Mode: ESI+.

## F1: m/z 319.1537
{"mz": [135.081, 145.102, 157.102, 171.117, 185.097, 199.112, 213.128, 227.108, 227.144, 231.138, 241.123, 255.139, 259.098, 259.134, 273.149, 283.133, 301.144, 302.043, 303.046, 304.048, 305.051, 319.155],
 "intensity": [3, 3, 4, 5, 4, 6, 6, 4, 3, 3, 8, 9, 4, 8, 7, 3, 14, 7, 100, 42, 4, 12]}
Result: Ion C18H23O5+, likely [M+H]+ of C18H22O5; structure open. tR 7.3 min.

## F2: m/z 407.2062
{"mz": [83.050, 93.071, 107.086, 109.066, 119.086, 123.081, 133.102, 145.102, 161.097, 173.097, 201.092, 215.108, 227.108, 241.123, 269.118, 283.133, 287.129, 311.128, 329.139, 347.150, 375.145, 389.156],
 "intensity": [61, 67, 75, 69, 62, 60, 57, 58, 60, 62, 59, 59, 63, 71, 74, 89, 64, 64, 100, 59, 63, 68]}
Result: Ion C22H31O7+, likely [M+H]+ of C22H30O7; structure open. Estimated probability 0.89. tR 7.3 min.
Assigned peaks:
83.050: C5H7O+
93.071: C7H9+
107.086: C8H11+
109.066: C7H9O+
119.086: C9H11+
161.097: C11H13O+
173.097: C12H13O+
201.092: C13H13O2+
215.108: C14H15O2+
227.108: C15H15O2+
241.123: C16H17O2+
287.129: C17H19O4+
311.128: C19H19O4+ (loss of C3H12O3)
329.139: C19H21O5+ (loss of C3H10O2)
347.150: C19H23O6+ (loss of C3H8O)

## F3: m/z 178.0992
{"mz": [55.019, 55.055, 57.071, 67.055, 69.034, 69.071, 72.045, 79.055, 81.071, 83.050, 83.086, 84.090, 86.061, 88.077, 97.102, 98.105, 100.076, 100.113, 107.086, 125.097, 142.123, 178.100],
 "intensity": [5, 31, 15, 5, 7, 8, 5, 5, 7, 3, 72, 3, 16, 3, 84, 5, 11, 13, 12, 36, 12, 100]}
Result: Tentatively 8-chlorooctanamide, NC(=O)CCCCCCCCl (C8H16ClNO, [M+H]+). Estimated probability 0.62. tR 7.3 min.
Possible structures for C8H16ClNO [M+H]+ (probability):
8-chlorooctanamide, NC(=O)CCCCCCCCl 62%
other 38%
Assigned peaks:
55.019: C3H3O+
55.055: C4H7+
57.071: C4H9+
67.055: C5H7+
69.034: C4H5O+
69.071: C5H9+
72.045: C3H6NO+
79.055: C6H7+ (loss of C2H10ClNO)
81.071: C6H9+ (loss of C2H8ClNO)
83.086: C6H11+ (loss of C2H6ClNO)
86.061: C4H8NO+ (loss of C4H9Cl)
97.102: C7H13+ (loss of CH4ClNO)
100.076: C5H10NO+ (loss of C3H7Cl)
100.113: C6H14N+ (loss of C2H3ClO)
142.123: C8H16NO+ (loss of HCl)
178.100: precursor

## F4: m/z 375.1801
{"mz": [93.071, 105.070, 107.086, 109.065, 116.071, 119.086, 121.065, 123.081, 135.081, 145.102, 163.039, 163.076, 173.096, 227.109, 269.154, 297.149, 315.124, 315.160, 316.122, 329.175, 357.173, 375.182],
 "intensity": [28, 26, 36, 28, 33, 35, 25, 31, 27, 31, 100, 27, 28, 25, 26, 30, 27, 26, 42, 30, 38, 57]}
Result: Ion C21H27O6+, likely [M+H]+ of C21H26O6; structure open. Estimated probability 0.83. tR 7.1 min.
Possible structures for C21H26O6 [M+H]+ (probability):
Picrasin b, COC1=C(C)C2CC(=O)OC3CC4C(C)=CC(O)C(=O)C4(C)C(C1=O)C32C 5%
COC1C2(C(C)C)OC2C2OC23C2(C)CCC4=C(COC4=O)C2CC2OC213 4%
CC(C)C12OC1C1OC13C1(C)CCC4=C(COC4=O)C1CC1OC13C2(C)O 3%
other 88%
Assigned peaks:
93.071: C7H9+
105.070: C8H9+
107.086: C8H11+
109.065: C7H9O+
119.086: C9H11+
121.065: C8H9O+
163.039: C9H7O3+
163.076: C10H11O2+
173.096: C12H13O+
227.109: C15H15O2+
269.154: C18H21O2+
297.149: C19H21O3+ (loss of C2H6O3)
315.124: C18H19O5+ (loss of C3H8O)
315.160: C19H23O4+ (loss of C2H4O2)
329.175: C20H25O4+ (loss of CH2O2)
375.182: precursor

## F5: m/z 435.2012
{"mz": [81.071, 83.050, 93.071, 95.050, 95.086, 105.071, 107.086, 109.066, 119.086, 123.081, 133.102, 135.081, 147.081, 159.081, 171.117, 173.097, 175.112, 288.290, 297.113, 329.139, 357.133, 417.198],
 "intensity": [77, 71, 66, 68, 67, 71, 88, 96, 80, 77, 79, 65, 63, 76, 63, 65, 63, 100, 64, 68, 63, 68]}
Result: Tentative composition C23H31O8+. Estimated probability 0.80. tR 7.2 min.
Assigned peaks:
81.071: C6H9+
83.050: C5H7O+
93.071: C7H9+
95.050: C6H7O+
95.086: C7H11+
105.071: C8H9+
107.086: C8H11+
109.066: C7H9O+
119.086: C9H11+
147.081: C10H11O+
159.081: C11H11O+
171.117: C13H15+
173.097: C12H13O+
175.112: C12H15O+
329.139: C19H21O5+
357.133: C20H21O6+ (loss of C3H10O2)

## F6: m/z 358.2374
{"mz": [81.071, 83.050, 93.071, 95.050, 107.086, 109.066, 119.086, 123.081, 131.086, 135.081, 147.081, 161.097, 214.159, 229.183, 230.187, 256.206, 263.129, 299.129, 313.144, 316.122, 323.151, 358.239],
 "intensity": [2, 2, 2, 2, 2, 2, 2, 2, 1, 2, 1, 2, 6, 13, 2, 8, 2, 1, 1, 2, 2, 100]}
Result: Ion C22H32NO3+, likely [M+H]+ of C22H31NO3; structure open. Estimated probability 0.78. tR 7.0 min.
Assigned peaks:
81.071: C6H9+
83.050: C5H7O+
93.071: C7H9+
95.050: C6H7O+
107.086: C8H11+
109.066: C7H9O+
119.086: C9H11+
131.086: C10H11+
147.081: C10H11O+
161.097: C11H13O+
214.159: C15H20N+
229.183: C16H23N+•
256.206: C18H26N+
358.239: precursor

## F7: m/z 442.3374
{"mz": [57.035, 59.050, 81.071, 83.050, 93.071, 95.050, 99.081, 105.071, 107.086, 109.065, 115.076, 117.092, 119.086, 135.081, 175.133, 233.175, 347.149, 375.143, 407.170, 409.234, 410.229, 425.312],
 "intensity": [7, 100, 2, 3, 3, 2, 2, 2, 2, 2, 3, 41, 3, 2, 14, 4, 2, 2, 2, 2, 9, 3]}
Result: Tentatively PPG (7), CC(O)COC(C)COC(C)COC(C)COC(C)COC(C)COC(C)CO (C21H44O8, [M+NH4]+). Estimated probability 0.68. tR 7.0 min.
Possible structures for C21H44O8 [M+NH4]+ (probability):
PPG (7), CC(O)COC(C)COC(C)COC(C)COC(C)COC(C)COC(C)CO 68%
CC(O)COCC(C)OCC(C)OCC(C)OCC(C)OCC(C)OCC(C)O 5%
other 27%
Assigned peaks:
57.035: C3H5O+
59.050: C3H7O+
117.092: C6H13O2+
175.133: C9H19O3+

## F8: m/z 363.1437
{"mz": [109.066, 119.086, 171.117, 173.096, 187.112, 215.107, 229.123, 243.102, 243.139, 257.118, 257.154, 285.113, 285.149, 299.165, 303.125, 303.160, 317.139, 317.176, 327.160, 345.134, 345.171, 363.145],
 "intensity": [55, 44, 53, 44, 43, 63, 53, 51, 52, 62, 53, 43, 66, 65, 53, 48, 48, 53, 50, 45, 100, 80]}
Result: Ion C19H23O7+, likely [M+H]+ of C19H22O7; structure open. Estimated probability 0.87. tR 7.0 min.
Possible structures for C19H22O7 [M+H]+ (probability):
Nagilactone C, CC(C)c1oc(=O)cc2c1C(O)C1OC(=O)C3(C)C(O)C4OC4C2(C)C13 6%
CC1C(=O)OC2CC34C5OC(=O)C3(OC3OC(=O)C(C)C34C(C)C5C)C21 4%
other 90%
Assigned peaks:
109.066: C7H9O+
119.086: C9H11+
171.117: C13H15+
173.096: C12H13O+
187.112: C13H15O+
215.107: C14H15O2+
229.123: C15H17O2+
243.139: C16H19O2+
257.118: C16H17O3+
257.154: C17H21O2+
285.113: C17H17O4+ (loss of C2H6O3)
285.149: C18H21O3+ (loss of CH2O4)
303.125: C17H19O5+ (loss of C2H4O2)
317.139: C18H21O5+ (loss of CH2O2)
345.134: C19H21O6+ (loss of H2O)
363.145: precursor

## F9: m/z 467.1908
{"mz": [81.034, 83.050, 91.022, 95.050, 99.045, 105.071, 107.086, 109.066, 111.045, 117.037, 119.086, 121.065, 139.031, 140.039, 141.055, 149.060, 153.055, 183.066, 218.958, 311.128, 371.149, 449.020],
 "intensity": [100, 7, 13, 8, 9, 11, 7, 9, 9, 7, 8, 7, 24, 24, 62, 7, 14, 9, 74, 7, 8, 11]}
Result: Ion C23H31O10+, likely [M+H]+ of C23H30O10; structure open. This scan alone may not settle the call. Estimated probability 0.76. tR 6.7 min.
Assigned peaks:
81.034: C5H5O+
83.050: C5H7O+
95.050: C6H7O+
99.045: C5H7O2+
105.071: C8H9+
107.086: C8H11+
109.066: C7H9O+
111.045: C6H7O2+
119.086: C9H11+
121.065: C8H9O+
141.055: C7H9O3+
149.060: C9H9O2+
153.055: C8H9O3+
183.066: C9H11O4+
371.149: C21H23O6+ (loss of C2H8O4)

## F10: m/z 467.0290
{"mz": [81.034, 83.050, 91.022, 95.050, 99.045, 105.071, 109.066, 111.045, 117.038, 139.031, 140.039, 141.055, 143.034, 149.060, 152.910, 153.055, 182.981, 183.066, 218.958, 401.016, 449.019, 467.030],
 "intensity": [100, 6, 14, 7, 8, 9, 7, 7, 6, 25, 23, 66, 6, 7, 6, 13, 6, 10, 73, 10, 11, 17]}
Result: Mass differences fit H2O to 449.019. By mass alone: 153.055 C8H9O3+, 111.045 C6H7O2+, 109.066 C7H9O+, 105.071 C8H9+, 99.045 C5H7O2+, 95.050 C6H7O+, 83.050 C5H7O+, 81.034 C5H5O+. No formula scored well. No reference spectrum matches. tR 6.7 min.

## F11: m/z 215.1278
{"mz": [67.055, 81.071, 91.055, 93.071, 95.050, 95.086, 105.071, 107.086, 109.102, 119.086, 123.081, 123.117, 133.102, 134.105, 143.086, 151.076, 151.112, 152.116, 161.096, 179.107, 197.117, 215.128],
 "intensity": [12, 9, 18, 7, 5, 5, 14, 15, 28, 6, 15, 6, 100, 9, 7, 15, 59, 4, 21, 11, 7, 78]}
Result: Tentatively the lipid FA 11:2;O2 (C11H18O4, [M+H]+). Estimated probability 0.60. tR 6.7 min.
Assigned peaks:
67.055: C5H7+
81.071: C6H9+
91.055: C7H7+
93.071: C7H9+
95.050: C6H7O+
95.086: C7H11+
105.071: C8H9+
107.086: C8H11+
109.102: C8H13+
119.086: C9H11+ (loss of C2H8O4)
123.117: C9H15+ (loss of C2H4O4)
143.086: C11H11+ (loss of H8O4)
151.076: C9H11O2+ (loss of C2H8O2)
151.112: C10H15O+ (loss of CH2O2 + H2O)
161.096: C11H13O+ (loss of 3 H2O)
179.107: C11H15O2+ (loss of 2 H2O)
197.117: C11H17O3+ (loss of H2O)
215.128: precursor

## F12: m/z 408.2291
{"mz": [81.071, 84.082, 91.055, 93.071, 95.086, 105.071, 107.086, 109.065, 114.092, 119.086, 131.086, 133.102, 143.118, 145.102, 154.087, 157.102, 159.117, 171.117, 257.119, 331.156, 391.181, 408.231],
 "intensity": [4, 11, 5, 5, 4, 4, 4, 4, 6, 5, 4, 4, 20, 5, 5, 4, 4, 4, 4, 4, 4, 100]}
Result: By mass alone: 171.117 C13H15+, 159.117 C12H15+, 157.102 C12H13+, 143.118 C7H15N2O+, 131.086 C10H11+, 119.086 C9H11+, 114.092 C6H12NO+, 109.065 C7H9O+, 107.086 C8H11+, 105.071 C8H9+, 95.086 C7H11+, 93.071 C7H9+, 91.055 C7H7+, 84.082 C5H10N+, 81.071 C6H9+. Possible markers: 91.055 (benzyl or tropylium), 84.082 (lysine or pipecolate immonium). No formula scored well. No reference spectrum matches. tR 6.8 min.

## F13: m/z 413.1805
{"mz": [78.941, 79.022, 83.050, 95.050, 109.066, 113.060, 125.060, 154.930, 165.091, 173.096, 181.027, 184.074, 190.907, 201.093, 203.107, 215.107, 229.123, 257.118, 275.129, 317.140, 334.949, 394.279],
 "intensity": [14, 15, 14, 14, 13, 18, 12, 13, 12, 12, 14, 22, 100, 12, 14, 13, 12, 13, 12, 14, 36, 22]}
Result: Ion C20H29O9+, likely [M+H]+ of C20H28O9; structure open. Estimated probability 0.98. tR 6.7 min.
Assigned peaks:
83.050: C5H7O+
95.050: C6H7O+
109.066: C7H9O+
113.060: C6H9O2+
125.060: C7H9O2+
165.091: C10H13O2+
173.096: C12H13O+
184.074: C9H12O4+•
201.093: C13H13O2+
203.107: C13H15O2+
215.107: C14H15O2+
229.123: C15H17O2+
275.129: C16H19O4+
317.140: C18H21O5+ (loss of C2H8O4)

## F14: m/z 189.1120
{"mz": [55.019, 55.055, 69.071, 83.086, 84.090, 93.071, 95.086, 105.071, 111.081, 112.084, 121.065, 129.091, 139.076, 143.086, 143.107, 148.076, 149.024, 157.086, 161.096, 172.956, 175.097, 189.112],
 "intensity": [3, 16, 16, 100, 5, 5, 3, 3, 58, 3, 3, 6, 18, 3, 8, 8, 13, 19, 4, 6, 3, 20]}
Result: [M+H]+ of C9H16O4; a weak lead is Azelaic acid, O=C(O)CCCCCCCC(=O)O or something close to it. Estimated probability 0.53. tR 6.9 min.
Possible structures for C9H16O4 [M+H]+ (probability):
Suberic acid monomethyl ester, COC(=O)CCCCCCC(=O)O 8%
Azelaic acid, O=C(O)CCCCCCCC(=O)O 4%
other 88%
Assigned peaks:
55.055: C4H7+
69.071: C5H9+
83.086: C6H11+
93.071: C7H9+ (loss of C2H8O4)
111.081: C7H11O+ (loss of C2H6O3)
129.091: C7H13O2+ (loss of C2H4O2)
139.076: C8H11O2+ (loss of CH6O2)
143.107: C8H15O2+ (loss of CH2O2)
157.086: C8H13O3+ (loss of CH4O)
189.112: precursor

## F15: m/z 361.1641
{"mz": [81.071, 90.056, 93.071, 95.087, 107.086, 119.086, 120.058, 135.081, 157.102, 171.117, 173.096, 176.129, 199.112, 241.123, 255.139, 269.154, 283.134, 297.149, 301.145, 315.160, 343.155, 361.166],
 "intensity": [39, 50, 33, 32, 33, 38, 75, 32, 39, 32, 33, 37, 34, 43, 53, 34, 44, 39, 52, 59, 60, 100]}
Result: Ion C20H25O6+, likely [M+H]+ of C20H24O6; structure open. Estimated probability 0.86. tR 7.4 min.
Assigned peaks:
81.071: C6H9+
93.071: C7H9+
95.087: C7H11+
107.086: C8H11+
119.086: C9H11+
120.058: C8H8O+•
157.102: C12H13+
171.117: C13H15+
173.096: C12H13O+
199.112: C14H15O+
241.123: C16H17O2+
255.139: C17H19O2+
269.154: C18H21O2+ (loss of C2H4O4)
283.134: C18H19O3+ (loss of C2H6O3)
297.149: C19H21O3+ (loss of CH2O2 + H2O)
301.145: C18H21O4+ (loss of C2H4O2)
315.160: C19H23O4+ (loss of CH2O2)
343.155: C20H23O5+ (loss of H2O)
361.166: precursor

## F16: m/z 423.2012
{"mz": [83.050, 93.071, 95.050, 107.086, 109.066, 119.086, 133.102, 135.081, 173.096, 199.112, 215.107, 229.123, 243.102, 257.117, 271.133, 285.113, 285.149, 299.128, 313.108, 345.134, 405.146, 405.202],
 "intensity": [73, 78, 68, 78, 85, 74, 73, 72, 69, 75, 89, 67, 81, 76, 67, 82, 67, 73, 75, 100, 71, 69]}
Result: Ion C22H31O8+, likely [M+H]+ of C22H30O8; structure open. Estimated probability 0.90. tR 7.0 min.
Assigned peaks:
83.050: C5H7O+
93.071: C7H9+
95.050: C6H7O+
107.086: C8H11+
109.066: C7H9O+
119.086: C9H11+
173.096: C12H13O+
199.112: C14H15O+
215.107: C14H15O2+
229.123: C15H17O2+
243.102: C15H15O3+
257.117: C16H17O3+
271.133: C17H19O3+
285.149: C18H21O3+
345.134: C19H21O6+ (loss of C3H10O2)

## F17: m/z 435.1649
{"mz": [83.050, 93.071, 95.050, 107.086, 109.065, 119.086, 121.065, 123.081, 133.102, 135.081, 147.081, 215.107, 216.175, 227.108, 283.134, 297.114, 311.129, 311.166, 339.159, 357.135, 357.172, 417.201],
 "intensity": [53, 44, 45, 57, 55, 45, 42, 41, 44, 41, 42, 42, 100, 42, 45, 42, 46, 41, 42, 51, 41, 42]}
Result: Tentative composition C22H27O9+. Estimated probability 0.56. tR 7.0 min.
Assigned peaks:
83.050: C5H7O+
93.071: C7H9+
95.050: C6H7O+
107.086: C8H11+
109.065: C7H9O+
119.086: C9H11+
121.065: C8H9O+
147.081: C10H11O+
215.107: C14H15O2+
227.108: C15H15O2+
283.134: C18H19O3+
297.114: C18H17O4+
311.129: C19H19O4+
311.166: C20H23O3+
339.159: C21H23O4+ (loss of CH4O5)
357.135: C20H21O6+ (loss of C2H6O3)
357.172: C21H25O5+ (loss of CH2O4)

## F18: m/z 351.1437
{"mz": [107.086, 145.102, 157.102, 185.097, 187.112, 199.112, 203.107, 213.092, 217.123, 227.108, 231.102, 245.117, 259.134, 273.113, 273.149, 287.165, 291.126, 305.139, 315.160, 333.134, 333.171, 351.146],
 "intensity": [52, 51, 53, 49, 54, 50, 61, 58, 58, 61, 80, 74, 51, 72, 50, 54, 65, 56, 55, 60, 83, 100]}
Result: Composition C18H23O7+; not identified further. Estimated probability 0.99. tR 7.1 min.
Assigned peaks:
107.086: C8H11+
157.102: C12H13+
185.097: C13H13O+
187.112: C13H15O+
199.112: C14H15O+
203.107: C13H15O2+
213.092: C14H13O2+
217.123: C14H17O2+
227.108: C15H15O2+
231.102: C14H15O3+
259.134: C16H19O3+ (loss of C2H4O4)
273.113: C16H17O4+ (loss of C2H6O3)
273.149: C17H21O3+ (loss of CH2O4)
305.139: C17H21O5+ (loss of CH2O2)
333.134: C18H21O6+ (loss of H2O)
351.146: precursor

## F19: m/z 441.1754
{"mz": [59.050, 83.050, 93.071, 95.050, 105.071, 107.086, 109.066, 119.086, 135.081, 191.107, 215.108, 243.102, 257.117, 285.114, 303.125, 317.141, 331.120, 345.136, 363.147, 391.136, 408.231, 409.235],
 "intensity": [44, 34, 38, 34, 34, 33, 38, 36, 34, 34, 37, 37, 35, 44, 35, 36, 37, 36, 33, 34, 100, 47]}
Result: Ion C21H29O10+, likely [M+H]+ of C21H28O10; structure open. Estimated probability 0.92. tR 6.9 min.
Assigned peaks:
59.050: C3H7O+
83.050: C5H7O+
93.071: C7H9+
95.050: C6H7O+
105.071: C8H9+
107.086: C8H11+
109.066: C7H9O+
119.086: C9H11+
191.107: C12H15O2+
215.108: C14H15O2+
243.102: C15H15O3+
257.117: C16H17O3+
303.125: C17H19O5+
317.141: C18H21O5+
331.120: C18H19O6+
345.136: C19H21O6+ (loss of C2H8O4)
363.147: C19H23O7+ (loss of C2H6O3)

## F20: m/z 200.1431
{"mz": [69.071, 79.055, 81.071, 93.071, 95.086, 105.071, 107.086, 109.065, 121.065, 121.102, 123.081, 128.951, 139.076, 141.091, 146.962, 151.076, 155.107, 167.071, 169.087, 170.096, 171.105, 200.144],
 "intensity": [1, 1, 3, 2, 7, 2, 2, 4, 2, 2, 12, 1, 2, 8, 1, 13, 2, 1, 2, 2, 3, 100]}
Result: Ion C14H18N+, likely [M+H]+ of C14H17N; structure open. tR 7.2 min.

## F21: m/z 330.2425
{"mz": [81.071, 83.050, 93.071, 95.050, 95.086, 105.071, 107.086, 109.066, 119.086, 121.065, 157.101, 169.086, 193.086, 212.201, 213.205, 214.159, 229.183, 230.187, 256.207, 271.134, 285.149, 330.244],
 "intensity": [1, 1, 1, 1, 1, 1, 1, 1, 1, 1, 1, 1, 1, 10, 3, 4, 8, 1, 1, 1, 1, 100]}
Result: Ion C21H32NO2+, likely [M+H]+ of C21H31NO2; structure open. Estimated probability 0.85. tR 6.9 min.
Assigned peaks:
81.071: C6H9+
83.050: C5H7O+
93.071: C7H9+
95.050: C6H7O+
95.086: C7H11+
105.071: C8H9+
107.086: C8H11+
109.066: C7H9O+
119.086: C9H11+
121.065: C8H9O+
157.101: C12H13+
212.201: C13H26NO+
214.159: C15H20N+
229.183: C16H23N+•
256.207: C18H26N+ (loss of C3H6O2)
330.244: precursor

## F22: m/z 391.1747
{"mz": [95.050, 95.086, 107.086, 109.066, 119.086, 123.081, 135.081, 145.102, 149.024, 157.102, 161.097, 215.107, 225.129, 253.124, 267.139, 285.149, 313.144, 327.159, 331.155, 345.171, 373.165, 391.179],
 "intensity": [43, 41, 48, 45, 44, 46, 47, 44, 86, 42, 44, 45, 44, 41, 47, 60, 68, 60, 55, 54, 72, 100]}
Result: Ion C21H27O7+, likely [M+H]+ of C21H26O7; structure open. This scan alone may not settle the call. Estimated probability 0.85. tR 7.1 min.
Assigned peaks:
95.050: C6H7O+
95.086: C7H11+
107.086: C8H11+
109.066: C7H9O+
119.086: C9H11+
149.024: C8H5O3+
157.102: C12H13+
161.097: C11H13O+
215.107: C14H15O2+
225.129: C16H17O+
253.124: C17H17O2+
267.139: C18H19O2+
285.149: C18H21O3+
313.144: C19H21O4+ (loss of C2H6O3)
327.159: C20H23O4+ (loss of CH2O2 + H2O)
331.155: C19H23O5+ (loss of C2H4O2)
345.171: C20H25O5+ (loss of CH2O2)
391.179: precursor

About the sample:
Listed for the study as a whole: Synechococcus, environmental samples
MS platform: Q Exactive
Material: marine DOM
Method: Pos mode, MS2
Project: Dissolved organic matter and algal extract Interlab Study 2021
